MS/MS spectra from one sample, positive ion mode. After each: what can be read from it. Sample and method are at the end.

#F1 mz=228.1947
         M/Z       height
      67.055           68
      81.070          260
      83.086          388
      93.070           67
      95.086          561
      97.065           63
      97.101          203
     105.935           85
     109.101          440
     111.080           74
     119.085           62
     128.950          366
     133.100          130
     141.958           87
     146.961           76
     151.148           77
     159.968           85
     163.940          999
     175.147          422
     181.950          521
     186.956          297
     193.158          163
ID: Ion formula C13H26NO2+; adduct and structure open. Confidence 1.00. Retention 15.2 min.
Peak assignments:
  193.158 C13H21O+ (loss of H2O + NH3)
  175.147 C13H19+ (loss of 2 H2O + NH3)
  151.148 C11H19+ (loss of C2H7NO2)
  133.100 C10H13+ (loss of C3H13NO2)
  119.085 C9H11+
  111.080 C7H11O+
  109.101 C8H13+
  97.101 C7H13+
  97.065 C6H9O+
  95.086 C7H11+
  93.070 C7H9+
  83.086 C6H11+
  81.070 C6H9+
  67.055 C5H7+

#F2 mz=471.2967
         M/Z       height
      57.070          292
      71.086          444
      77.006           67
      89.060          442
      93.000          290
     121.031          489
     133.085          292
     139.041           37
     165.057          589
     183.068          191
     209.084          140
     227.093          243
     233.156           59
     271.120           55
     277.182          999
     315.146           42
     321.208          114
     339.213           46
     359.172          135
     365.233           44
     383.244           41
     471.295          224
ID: Ion formula probably C22H47O8S+. This ion alone may not settle the call. Confidence 0.63. Retention 15.4 min.
Peak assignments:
  471.295 C22H47O8S+ precursor
  359.172 C14H31O8S+
  321.208 C16H33O4S+
  315.146 C12H27O7S+
  277.182 C14H29O3S+
  271.120 C10H23O6S+
  233.156 C12H25O2S+
  209.084 C8H17O4S+
  183.068 C6H15O4S+
  165.057 C6H13O3S+
  133.085 C6H13O3+
  121.031 C4H9O2S+
  93.000 C2H5O2S+
  89.060 C4H9O2+
  77.006 C2H5OS+
  71.086 C5H11+
  57.070 C4H9+

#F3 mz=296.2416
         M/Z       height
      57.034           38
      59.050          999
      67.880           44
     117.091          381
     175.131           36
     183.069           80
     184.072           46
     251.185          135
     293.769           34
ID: Likely formula C14H30O5 ([M+NH4]+, ion C14H34NO5+). Confidence 0.71. Retention 15.5 min.
Peak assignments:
  251.185 C12H27O5+ (loss of C2H7N)
  117.091 C6H13O2+
  59.050 C3H7O+
Structure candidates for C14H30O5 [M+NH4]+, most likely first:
  CCOCC(C)OCC(C)OCC(C)OCC(C)O: 27%
  2-[2-[2-(2-ethoxypropoxy)propoxy]propoxy]propan-1-ol, CCOC(C)COC(C)COC(C)COC(C)CO: 8%
  CCOCCCOCCCOCCCOCCCO (in silico): 3%
  not listed: 62%

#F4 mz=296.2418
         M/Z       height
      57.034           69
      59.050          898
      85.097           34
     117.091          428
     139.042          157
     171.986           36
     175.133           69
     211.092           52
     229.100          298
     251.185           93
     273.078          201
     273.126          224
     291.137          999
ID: Ion formula probably C14H34NO5+. A better scan would help confirm this. Retention 15.0 min.

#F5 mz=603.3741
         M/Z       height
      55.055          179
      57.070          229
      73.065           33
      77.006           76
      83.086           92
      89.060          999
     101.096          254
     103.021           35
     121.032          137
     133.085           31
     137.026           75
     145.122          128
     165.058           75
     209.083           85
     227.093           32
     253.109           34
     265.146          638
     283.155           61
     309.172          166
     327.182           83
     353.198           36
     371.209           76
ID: Ion formula probably C28H59O11S+. This ion alone may not settle the call. Confidence 0.78. Retention 15.5 min.
Peak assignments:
  371.209 C16H35O7S+
  327.182 C14H31O6S+
  309.172 C14H29O5S+
  265.146 C12H25O4S+
  209.083 C8H17O4S+
  165.058 C6H13O3S+
  145.122 C8H17O2+
  137.026 C4H9O3S+
  121.032 C4H9O2S+
  101.096 C6H13O+
  89.060 C4H9O2+
  83.086 C6H11+
  77.006 C2H5OS+
  57.070 C4H9+
  55.055 C4H7+

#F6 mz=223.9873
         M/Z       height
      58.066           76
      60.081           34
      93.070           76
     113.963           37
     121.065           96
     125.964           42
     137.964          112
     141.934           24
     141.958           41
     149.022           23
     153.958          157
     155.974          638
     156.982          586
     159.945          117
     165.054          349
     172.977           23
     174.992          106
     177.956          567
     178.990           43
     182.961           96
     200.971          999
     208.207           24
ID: Reads as inorganic or metal-containing ion. Confidence 0.80. Retention 14.9 min.

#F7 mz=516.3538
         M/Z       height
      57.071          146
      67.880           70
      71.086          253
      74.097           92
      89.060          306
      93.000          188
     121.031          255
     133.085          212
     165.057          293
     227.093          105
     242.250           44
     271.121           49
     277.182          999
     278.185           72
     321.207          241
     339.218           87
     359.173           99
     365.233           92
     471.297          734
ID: Likely formula C24H50O8S ([M+NH4]+, ion C24H54NO8S+). Confidence 0.89. Retention 15.4 min.
Peak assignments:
  471.297 C22H47O8S+ (loss of C2H7N)
  359.173 C14H31O8S+
  339.218 C16H35O5S+
  271.121 C10H23O6S+
  165.057 C6H13O3S+
  133.085 C6H13O3+
  121.031 C4H9O2S+
  93.000 C2H5O2S+
  89.060 C4H9O2+
  71.086 C5H11+
  57.071 C4H9+
Structure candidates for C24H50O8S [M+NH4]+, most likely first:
  CCCCCCCCCCS(=O)(=O)CCOCCOCCOCCOCCOCCOCC (in silico): 16%
  not listed: 84%

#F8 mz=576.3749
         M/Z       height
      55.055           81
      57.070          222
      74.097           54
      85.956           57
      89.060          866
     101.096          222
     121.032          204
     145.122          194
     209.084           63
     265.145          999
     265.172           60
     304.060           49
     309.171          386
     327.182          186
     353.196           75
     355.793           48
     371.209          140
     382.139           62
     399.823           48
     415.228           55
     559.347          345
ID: Likely formula C26H54O10S ([M+NH4]+, ion C26H58NO10S+). Retention 15.5 min.

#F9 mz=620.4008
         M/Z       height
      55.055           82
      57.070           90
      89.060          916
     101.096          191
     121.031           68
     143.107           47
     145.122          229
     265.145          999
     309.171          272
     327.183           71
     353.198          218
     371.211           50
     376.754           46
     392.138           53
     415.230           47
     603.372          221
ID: Ion formula probably C28H62NO11S+. Confidence 0.80. Retention 15.5 min.
Peak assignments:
  327.183 C14H31O6S+
  145.122 C8H17O2+
  143.107 C8H15O2+
  121.031 C4H9O2S+
  101.096 C6H13O+
  89.060 C4H9O2+
  57.070 C4H9+
  55.055 C4H7+

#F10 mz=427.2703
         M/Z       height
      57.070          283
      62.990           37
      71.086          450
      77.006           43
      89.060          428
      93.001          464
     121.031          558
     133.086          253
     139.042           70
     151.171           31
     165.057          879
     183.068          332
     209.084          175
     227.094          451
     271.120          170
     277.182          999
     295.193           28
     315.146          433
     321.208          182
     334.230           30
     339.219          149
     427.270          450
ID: Likely formula C20H42O7S ([M+H]+, ion C20H43O7S+). Likely class: Organooxygen compounds. Confidence 0.80. Retention 15.3 min.
Peak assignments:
  427.270 C20H43O7S+ precursor
  339.219 C16H35O5S+ (loss of C4H8O2)
  321.208 C16H33O4S+
  315.146 C12H27O7S+
  277.182 C14H29O3S+
  271.120 C10H23O6S+
  227.094 C8H19O5S+
  209.084 C8H17O4S+
  183.068 C6H15O4S+
  165.057 C6H13O3S+
  139.042 C4H11O3S+
  133.086 C6H13O3+
  121.031 C4H9O2S+
  93.001 C2H5O2S+
  89.060 C4H9O2+
  77.006 C2H5OS+
  71.086 C5H11+
  57.070 C4H9+

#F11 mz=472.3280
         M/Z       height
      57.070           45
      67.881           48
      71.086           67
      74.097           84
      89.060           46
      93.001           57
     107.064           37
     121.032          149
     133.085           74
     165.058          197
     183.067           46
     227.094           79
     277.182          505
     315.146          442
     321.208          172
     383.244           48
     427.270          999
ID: Likely formula C22H46O7S ([M+NH4]+, ion C22H50NO7S+). Confidence 0.80. Retention 15.3 min.
Peak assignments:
  427.270 C20H43O7S+ (loss of C2H7N)
  315.146 C12H27O7S+
  165.058 C6H13O3S+
  133.085 C6H13O3+
  121.032 C4H9O2S+
  93.001 C2H5O2S+
  89.060 C4H9O2+
  71.086 C5H11+
  57.070 C4H9+
Structure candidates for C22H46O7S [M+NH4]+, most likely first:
  CCCCCCCCCCS(=O)(=O)CCOCCOCCOCCOCCOCC (in silico): 16%
  not listed: 84%

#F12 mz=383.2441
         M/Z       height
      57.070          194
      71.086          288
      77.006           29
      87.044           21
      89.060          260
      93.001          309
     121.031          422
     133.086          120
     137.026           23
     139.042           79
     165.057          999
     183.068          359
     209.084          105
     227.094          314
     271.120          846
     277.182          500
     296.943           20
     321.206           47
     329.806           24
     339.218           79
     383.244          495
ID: Ion formula probably C18H39O6S+. May be an in-source fragment. Confidence 0.78. Retention 15.3 min.
Peak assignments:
  383.244 C18H39O6S+ precursor
  277.182 C14H29O3S+
  271.120 C10H23O6S+
  227.094 C8H19O5S+
  209.084 C8H17O4S+
  183.068 C6H15O4S+
  165.057 C6H13O3S+
  139.042 C4H11O3S+
  133.086 C6H13O3+
  121.031 C4H9O2S+
  93.001 C2H5O2S+
  89.060 C4H9O2+
  71.086 C5H11+
  57.070 C4H9+

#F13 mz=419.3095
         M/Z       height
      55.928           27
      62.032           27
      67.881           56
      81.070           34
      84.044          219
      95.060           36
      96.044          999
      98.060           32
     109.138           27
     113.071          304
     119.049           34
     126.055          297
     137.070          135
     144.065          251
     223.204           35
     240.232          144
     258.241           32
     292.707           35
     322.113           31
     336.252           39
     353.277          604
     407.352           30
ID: Ion formula probably C21H43N2O6+. Confidence 0.64. Retention 15.4 min.
Peak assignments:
  240.232 C15H30NO+
  144.065 C6H10NO3+
  137.070 C7H9N2O+
  126.055 C6H8NO2+
  113.071 C5H9N2O+
  96.044 C5H6NO+
  84.044 C4H6NO+

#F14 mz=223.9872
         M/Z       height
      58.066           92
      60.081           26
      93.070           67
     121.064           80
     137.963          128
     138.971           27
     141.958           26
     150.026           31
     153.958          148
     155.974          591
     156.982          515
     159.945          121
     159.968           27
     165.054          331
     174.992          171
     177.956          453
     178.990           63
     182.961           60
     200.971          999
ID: Reads as inorganic or metal-containing ion. Confidence 0.80. Retention 15.4 min.

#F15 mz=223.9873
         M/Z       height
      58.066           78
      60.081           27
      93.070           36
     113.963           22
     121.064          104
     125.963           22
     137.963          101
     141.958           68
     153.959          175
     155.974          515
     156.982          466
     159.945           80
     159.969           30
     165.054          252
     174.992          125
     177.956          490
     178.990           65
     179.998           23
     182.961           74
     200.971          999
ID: Reads as inorganic or metal-containing ion. Confidence 0.80. Retention 15.2 min.

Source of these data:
Organism or sample type: Polaribacter porphyrae
MS platform: Q Exactive Plus
Preparation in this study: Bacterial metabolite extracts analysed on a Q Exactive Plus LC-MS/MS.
Setting: Wadden Sea isolate
Material: bacterial metabolite extract
Study: microbeMASST submission MPI Bremen
Accession: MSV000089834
